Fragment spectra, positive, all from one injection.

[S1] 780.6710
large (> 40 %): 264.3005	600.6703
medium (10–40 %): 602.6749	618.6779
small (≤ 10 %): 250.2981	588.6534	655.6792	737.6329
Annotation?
The ion is C47H90NO7+. This scan alone may not settle the call. RT = 24.1 min

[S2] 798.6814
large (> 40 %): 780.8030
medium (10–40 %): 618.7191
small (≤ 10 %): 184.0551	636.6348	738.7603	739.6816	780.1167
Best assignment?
The ion is C47H92NO8+. This scan alone may not settle the call. Much of the strong signal is not assigned to this ion. RT = 24.1 min

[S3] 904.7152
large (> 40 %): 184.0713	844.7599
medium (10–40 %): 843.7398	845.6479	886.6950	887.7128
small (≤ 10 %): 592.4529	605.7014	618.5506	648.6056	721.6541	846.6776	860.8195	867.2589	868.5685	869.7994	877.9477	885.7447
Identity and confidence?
Ion formula probably C54H99NO7P+. RT = 24.1 min

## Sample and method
Acquired on: LTQ Velos ETD
Study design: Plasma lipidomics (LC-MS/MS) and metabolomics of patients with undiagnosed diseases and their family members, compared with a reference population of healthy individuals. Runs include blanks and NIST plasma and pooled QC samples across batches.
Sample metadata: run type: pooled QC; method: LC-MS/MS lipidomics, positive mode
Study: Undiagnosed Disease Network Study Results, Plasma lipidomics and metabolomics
